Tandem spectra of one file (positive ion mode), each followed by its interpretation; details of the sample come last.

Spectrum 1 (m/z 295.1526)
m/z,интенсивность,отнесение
67.0547,0.055,C5H7+
79.0546,0.068,C6H7+
81.0702,0.074,C6H9+
93.0701,0.106,C7H9+
95.0857,0.078,C7H11+
107.0858,0.059,C8H11+
109.1014,0.059,C8H13+
119.0857,0.064,C9H11+
121.1014,0.077,C9H13+
133.1013,0.062,C10H13+
217.1593,0.101,
231.1388,0.063,
231.1747,0.093,
235.1696,0.064,
259.1694,0.220,
277.1800,0.152,
277.2159,0.088,
295.1516,1.000,precursor
Likely formula C14H24O5 ([M+Na]+, ion C14H24NaO5+). Another ion of the same compound would help confirm this. RT 215 s.

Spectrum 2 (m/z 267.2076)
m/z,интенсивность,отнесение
81.0703,0.044,C6H9+
84.0811,0.446,C5H10N+
91.0544,0.036,C7H7+
93.0702,0.050,C7H9+
95.0857,0.053,C7H11+
109.1014,0.040,C8H13+
119.0857,0.037,C9H11+
121.1014,0.044,C9H13+
130.0502,0.077,
130.0866,0.162,C6H12NO2+
131.0537,0.036,
133.1014,0.037,C10H13+
134.0965,0.045,C9H12N+
138.1280,0.306,C9H16N+
204.1751,0.450,C14H22N+ (CH5NO2 lost)
207.1021,0.061,
222.1859,0.199,C14H24NO+ (CH3NO lost)
267.2071,1.000,precursor
Tentatively 2-amino-6-(2-pentylpyrrol-1-yl)hexanoic acid, CCCCCc1cccn1CCCCC(N)C(=O)O (C15H26N2O2, [M+H]+). RT 216 s.
Ranked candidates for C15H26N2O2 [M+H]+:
- 0.59 2-amino-6-(2-pentylpyrrol-1-yl)hexanoic acid, CCCCCc1cccn1CCCCC(N)C(=O)O
- 0.03 CCCC=CCC=CC=NCCCCC(N)C(=O)O (in silico)
- 0.38 something else

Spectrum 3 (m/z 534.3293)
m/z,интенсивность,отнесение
62.0606,0.887,C2H8NO+
67.0548,0.042,C5H7+
81.0702,0.082,C6H9+
85.1015,0.038,
95.0857,0.082,C7H11+
99.0806,0.041,C6H11O+
109.1012,0.043,C8H13+
113.0963,0.046,C7H13O+
121.1016,0.035,
141.0186,0.059,C6H5O4+
228.1962,0.055,C13H26NO2+
240.1964,0.063,C14H26NO2+
261.2213,0.036,
279.2319,0.055,C18H31O2+
322.2744,1.000,C20H36NO2+
323.2776,0.061,
340.2853,0.426,C20H38NO3+
358.2959,0.244,C20H40NO4+
Likely formula C26H47NO10 ([M+H]+, ion C26H48NO10+). RT 216 s.

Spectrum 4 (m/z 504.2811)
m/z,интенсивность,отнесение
60.0813,0.054,C3H10N+
69.0340,0.030,
69.0703,0.058,C5H9+
83.0859,0.048,C6H11+
85.0287,1.000,C4H5O2+
149.1327,0.046,C11H17+
167.1428,0.034,
269.1747,0.124,C15H25O4+
275.2007,0.078,C18H27O2+
293.2100,0.050,
328.2486,0.389,C18H34NO4+
486.2702,0.035,
504.2809,0.309,precursor
Tentative composition C24H42NO10+. A better scan would help confirm this. RT 217 s.

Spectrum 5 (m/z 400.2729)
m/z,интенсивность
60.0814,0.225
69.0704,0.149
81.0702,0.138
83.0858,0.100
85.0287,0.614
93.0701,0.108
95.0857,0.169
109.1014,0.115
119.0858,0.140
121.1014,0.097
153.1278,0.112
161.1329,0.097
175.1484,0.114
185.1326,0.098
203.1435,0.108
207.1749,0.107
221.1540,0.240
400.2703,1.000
Small ions: 161.1329 C12H17+, 153.1278 C10H17O+, 121.1014 C9H13+, 119.0858 C9H11+, 109.1014 C8H13+, 95.0857 C7H11+, 93.0701 C7H9+, 85.0287 C4H5O2+, 83.0858 C6H11+, 81.0702 C6H9+, 69.0704 C5H9+, 60.0814 C3H10N+. Possible markers: 85.0287 (the acylcarnitine marker). RT 217 s.

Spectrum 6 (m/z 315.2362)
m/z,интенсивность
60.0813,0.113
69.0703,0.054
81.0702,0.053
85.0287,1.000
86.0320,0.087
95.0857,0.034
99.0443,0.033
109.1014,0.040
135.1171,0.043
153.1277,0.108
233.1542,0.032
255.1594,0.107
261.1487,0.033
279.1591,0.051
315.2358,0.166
Tentative composition C17H32NO4+. The selected precursor is its M+1 isotope peak. RT 217 s.

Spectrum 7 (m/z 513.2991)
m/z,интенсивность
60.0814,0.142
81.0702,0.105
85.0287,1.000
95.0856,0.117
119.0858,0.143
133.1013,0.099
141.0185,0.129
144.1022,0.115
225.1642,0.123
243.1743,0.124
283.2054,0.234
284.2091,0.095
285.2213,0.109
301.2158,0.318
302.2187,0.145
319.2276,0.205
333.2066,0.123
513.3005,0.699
Tentative formulas, best first: C26H45N2O6S+ (95% of fragment height). Small ions: 144.1022 C7H14NO2+, 133.1013 C10H13+, 119.0858 C9H11+, 95.0856 C7H11+, 85.0287 C4H5O2+, 81.0702 C6H9+, 60.0814 C3H10N+. Possible markers: 85.0287 (the acylcarnitine marker). RT 218 s.

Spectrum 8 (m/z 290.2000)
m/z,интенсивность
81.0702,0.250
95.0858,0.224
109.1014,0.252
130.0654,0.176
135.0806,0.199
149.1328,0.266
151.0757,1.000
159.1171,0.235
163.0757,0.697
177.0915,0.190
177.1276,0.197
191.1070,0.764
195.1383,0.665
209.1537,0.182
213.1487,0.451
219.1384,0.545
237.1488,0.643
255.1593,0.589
Small ions: 109.1014 C8H13+, 95.0858 C7H11+, 81.0702 C6H9+. RT 218 s.

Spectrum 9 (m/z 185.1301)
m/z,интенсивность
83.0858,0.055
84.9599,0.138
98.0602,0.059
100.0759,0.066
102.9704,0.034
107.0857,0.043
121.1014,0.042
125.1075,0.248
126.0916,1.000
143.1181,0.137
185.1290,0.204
Small ions: 143.1181 C7H15N2O+, 126.0916 C7H12NO+, 125.1075 C7H13N2+, 100.0759 C5H10NO+, 98.0602 C5H8NO+, 83.0858 C6H11+. RT 219 s.

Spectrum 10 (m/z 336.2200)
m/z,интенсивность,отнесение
60.0813,0.143,C3H10N+
69.0704,0.040,
79.0545,0.038,
81.0701,0.096,C6H9+
85.0286,1.000,C4H5O2+
91.0543,0.071,C7H7+
93.0699,0.048,C7H9+
95.0854,0.052,C7H11+
105.0701,0.106,C8H9+
107.0856,0.043,C8H11+
119.0857,0.069,C9H11+
131.0856,0.047,C10H11+
133.1013,0.375,C10H13+
144.1022,0.041,C7H14NO2+
147.1170,0.133,C11H15+
175.1122,0.057,C12H15O+
277.1432,0.045,C16H21O4+ (C3H9N lost)
336.2173,0.525,precursor
Likely formula C19H29NO4 ([M+H]+, ion C19H30NO4+). RT 219 s.

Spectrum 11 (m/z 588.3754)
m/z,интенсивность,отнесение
85.0287,0.063,C4H5O2+
105.0337,0.049,C7H5O+
159.1171,0.062,C12H15+
209.1328,0.074,C16H17+
213.1642,0.078,C16H21+
227.1440,0.063,C16H19O+
317.2257,0.059,C24H29+
319.2420,0.147,C24H31+
335.2370,0.146,
337.2525,0.255,
355.2638,0.324,
356.2662,0.066,
373.2742,0.119,
499.3059,1.000,C30H43O6+ (H11NO4 lost)
500.3090,0.156,
517.3166,0.354,C30H45O7+ (H9NO3 lost)
518.3210,0.056,
535.3294,0.051,C30H47O8+ (2 H2O + NH3 lost)
Tentatively CC(CCC(=O)OCC(=O)C(O)C(O)C(O)CO)C1CCC2C3C(O)CC4CC(O)CCC4(C)C3CC(O)C12C (C30H50O10, [M+NH4]+). RT 220 s.
Ranked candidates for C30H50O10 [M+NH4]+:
- 0.53 CC(CCC(=O)OCC(=O)C(O)C(O)C(O)CO)C1CCC2C3C(O)CC4CC(O)CCC4(C)C3CC(O)C12C
- 0.04 beta-galactosyl-cholate, CC(CCC(=O)OC1OC(CO)C(O)C(O)C1O)C1CCC2C3C(O)CC4CC(O)CCC4(C)C3CC(O)C12C
- 0.43 something else

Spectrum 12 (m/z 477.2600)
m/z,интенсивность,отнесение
81.0702,0.127,C6H9+
95.0856,0.135,C7H11+
109.1015,0.099,C8H13+
158.0603,0.081,C10H8NO+
165.0913,0.175,C10H13O2+
212.0712,0.111,C13H10NO2+
249.1855,0.093,C16H25O2+
267.2314,0.111,C17H31O2+
268.1702,0.087,C18H22NO+
283.2418,0.079,C21H31+
284.2007,0.154,C19H26NO+
285.1959,0.362,C18H25N2O+
292.1688,0.088,
310.1793,0.191,C20H24NO2+
327.2068,0.169,C20H27N2O2+
328.1888,0.107,C17H28O6+•
345.2178,1.000,C20H29N2O3+
346.2225,0.087,
Likely formula C25H36N2O7 ([M+H]+, ion C25H37N2O7+). A better scan would help confirm this. RT 221 s.

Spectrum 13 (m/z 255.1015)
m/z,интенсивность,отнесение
69.0703,0.060,C5H9+
81.0701,0.115,C6H9+
85.0286,0.290,C4H5O2+
93.0700,0.072,C7H9+
95.0857,0.076,
98.9754,0.069,
105.0336,0.689,C7H5O+
107.0857,0.072,C8H11+
163.1120,0.061,
173.1327,0.087,
177.0548,0.117,C10H9O3+ (C6H6 lost)
191.1430,0.060,
193.1226,0.095,
209.0964,1.000,C15H13O+ (CH2O2 lost)
210.1000,0.081,
219.1385,0.110,
237.1488,0.228,
255.1012,0.150,precursor
Tentatively Ketoprofen, CC(C(=O)O)c1cccc(C(=O)c2ccccc2)c1 (C16H14O3, [M+H]+). RT 222 s.
Ranked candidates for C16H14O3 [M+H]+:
- 0.69 Ketoprofen, CC(C(=O)O)c1cccc(C(=O)c2ccccc2)c1
- 0.31 something else

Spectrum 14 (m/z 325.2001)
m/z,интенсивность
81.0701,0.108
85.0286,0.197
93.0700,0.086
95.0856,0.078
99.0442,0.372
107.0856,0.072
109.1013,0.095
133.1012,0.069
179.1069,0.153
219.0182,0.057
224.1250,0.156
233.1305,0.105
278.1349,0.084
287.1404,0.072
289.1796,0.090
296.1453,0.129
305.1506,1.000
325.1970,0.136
Tentative composition C18H29O5+. A better scan would help confirm this. Some main peaks are unassigned, so the spectrum may be mixed. RT 222 s.

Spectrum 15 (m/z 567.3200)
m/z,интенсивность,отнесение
81.0701,0.127,C6H9+
85.0286,0.120,C4H5O2+
107.0856,0.150,C8H11+
141.0183,0.156,C6H5O4+
145.1013,0.115,C11H13+
159.1172,0.182,C12H15+
199.1485,0.133,C15H19+
209.1329,0.127,C16H17+
211.1488,0.108,C16H19+
213.1640,0.182,C16H21+
227.1436,0.134,C16H19O+
319.2422,0.270,
337.2529,0.421,C24H33O+
355.2636,0.361,C24H35O2+
495.2750,0.145,C30H39O6+ (H8O4 lost)
513.2850,1.000,C30H41O7+ (3 H2O lost)
514.2883,0.120,
531.2954,0.339,C30H43O8+ (2 H2O lost)
Likely formula C30H46O10 ([M+H]+, ion C30H47O10+). Class: Steroids and steroid derivatives. RT 224 s.

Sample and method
Species: Homo sapiens
MS platform: Q Exactive
Sample metadata: clinical group: healthy; material: urine; extract: methanol; method: C18 positive ESI, Q Exactive
Data set: Amerindians UrbanizationGradient
Tags: feces, urine, skin, urban
Repository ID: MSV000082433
